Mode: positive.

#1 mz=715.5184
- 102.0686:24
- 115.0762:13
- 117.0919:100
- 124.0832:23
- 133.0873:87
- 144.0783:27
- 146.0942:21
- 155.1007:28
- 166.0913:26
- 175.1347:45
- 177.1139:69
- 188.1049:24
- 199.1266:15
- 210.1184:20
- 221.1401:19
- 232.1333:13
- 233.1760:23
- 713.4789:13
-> Tentative composition C36H75O13+. (p = 0.58). Retention 1269 s.
Peak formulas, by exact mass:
  117.0919 C6H13O2+
  115.0762 C6H11O2+

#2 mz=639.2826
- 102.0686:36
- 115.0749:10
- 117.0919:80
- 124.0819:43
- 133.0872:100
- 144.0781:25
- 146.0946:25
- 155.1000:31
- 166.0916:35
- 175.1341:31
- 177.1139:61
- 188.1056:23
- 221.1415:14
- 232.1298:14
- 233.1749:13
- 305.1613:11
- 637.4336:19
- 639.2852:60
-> No confident match or formula. Retention 1299 s.

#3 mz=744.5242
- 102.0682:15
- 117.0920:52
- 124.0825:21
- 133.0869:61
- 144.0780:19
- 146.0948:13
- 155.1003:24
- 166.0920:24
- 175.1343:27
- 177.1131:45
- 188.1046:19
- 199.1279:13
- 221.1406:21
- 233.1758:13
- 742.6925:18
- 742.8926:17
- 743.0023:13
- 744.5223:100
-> Unknown. Retention 1263 s.

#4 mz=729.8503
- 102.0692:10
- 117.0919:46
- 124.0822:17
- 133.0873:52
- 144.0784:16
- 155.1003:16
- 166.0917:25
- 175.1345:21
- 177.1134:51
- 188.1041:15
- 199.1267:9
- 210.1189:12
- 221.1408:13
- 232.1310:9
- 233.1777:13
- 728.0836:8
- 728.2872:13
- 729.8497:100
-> Unassigned. Retention 1302 s.

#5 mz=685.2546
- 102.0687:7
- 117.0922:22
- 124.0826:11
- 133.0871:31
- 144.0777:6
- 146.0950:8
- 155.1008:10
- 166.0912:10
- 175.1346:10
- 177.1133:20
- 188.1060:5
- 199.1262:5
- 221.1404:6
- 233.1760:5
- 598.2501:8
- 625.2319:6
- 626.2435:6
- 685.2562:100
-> Losses from the precursor: C2H4O2 to 625.2319. Retention 1310 s.

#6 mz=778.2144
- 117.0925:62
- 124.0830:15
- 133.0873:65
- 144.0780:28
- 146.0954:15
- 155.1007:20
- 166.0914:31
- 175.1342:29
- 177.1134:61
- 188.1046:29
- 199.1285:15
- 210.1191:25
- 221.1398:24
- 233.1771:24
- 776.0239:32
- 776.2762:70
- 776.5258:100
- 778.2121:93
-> No annotation. Retention 1308 s.

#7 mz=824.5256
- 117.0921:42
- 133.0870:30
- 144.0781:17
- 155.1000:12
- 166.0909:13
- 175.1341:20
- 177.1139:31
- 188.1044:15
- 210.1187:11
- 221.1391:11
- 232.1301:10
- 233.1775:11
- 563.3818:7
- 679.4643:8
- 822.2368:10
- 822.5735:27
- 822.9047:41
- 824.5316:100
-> No annotation. Retention 1243 s.

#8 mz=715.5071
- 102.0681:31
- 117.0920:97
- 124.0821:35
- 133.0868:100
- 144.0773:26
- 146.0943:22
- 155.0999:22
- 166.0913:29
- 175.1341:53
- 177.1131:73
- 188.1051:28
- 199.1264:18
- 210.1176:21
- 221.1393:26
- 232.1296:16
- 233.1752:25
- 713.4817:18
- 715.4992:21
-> No confident match or formula. Retention 1238 s.

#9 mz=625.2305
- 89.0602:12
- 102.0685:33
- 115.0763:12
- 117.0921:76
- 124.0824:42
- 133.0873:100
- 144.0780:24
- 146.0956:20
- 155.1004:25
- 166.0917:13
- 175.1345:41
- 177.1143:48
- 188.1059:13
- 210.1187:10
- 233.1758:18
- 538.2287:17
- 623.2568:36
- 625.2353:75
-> Fragments with one fitting formula: 89.0602 C4H9O2+. Retention 1291 s.

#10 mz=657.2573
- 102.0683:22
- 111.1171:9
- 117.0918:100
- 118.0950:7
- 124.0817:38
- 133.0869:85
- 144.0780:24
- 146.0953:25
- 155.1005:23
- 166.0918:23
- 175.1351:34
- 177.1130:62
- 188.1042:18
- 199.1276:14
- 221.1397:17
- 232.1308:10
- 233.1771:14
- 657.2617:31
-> Fragments with one fitting formula: 111.1171 C8H15+. Retention 1251 s.

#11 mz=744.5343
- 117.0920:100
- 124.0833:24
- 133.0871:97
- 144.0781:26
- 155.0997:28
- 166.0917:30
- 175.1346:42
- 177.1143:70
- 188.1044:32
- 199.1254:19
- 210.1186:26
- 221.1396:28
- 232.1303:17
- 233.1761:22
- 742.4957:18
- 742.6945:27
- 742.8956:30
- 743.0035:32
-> No annotation. Retention 1295 s.

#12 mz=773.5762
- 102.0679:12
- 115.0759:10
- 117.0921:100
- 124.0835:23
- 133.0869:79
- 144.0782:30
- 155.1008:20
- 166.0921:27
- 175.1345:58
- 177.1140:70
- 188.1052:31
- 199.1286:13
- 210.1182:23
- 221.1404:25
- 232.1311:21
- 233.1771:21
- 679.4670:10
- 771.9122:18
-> Tentative composition C39H81O14+. This scan alone may not settle the call. (p = 0.66). Retention 1257 s.
Peak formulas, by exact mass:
  117.0921 C6H13O2+
  115.0759 C6H11O2+

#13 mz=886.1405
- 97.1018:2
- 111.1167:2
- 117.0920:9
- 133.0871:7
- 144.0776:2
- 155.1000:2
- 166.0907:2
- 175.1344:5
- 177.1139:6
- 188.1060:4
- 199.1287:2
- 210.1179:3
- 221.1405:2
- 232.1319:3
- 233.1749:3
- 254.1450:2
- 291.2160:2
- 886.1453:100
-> Fragments with one fitting formula: 111.1167 C8H15+, 97.1018 C7H13+. Retention 1268 s.

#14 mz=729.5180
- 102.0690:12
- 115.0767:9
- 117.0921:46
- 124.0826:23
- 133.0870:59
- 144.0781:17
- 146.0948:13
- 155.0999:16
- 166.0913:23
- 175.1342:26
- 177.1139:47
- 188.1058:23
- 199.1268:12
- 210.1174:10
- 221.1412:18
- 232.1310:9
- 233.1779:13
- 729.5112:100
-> Unassigned. Retention 1294 s.

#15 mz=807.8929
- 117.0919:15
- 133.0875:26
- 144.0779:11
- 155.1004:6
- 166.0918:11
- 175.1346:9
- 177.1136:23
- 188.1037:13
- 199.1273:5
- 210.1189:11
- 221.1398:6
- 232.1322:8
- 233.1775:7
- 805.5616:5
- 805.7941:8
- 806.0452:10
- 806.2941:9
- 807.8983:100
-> Unassigned. Retention 1293 s.

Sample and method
Sample origin: Nostoc calcicola
Mass spectrometer: impact
Preparation in this study: Cyanobacterial extracts fractionated by activity-guided chromatography; bioactive fractions analysed by LC-HRMS/MS (Bruker impact QTOF) and GNPS dereplication.
Sample: fraction: BB6
Study: Fractionation of strain 142 and 5
MassIVE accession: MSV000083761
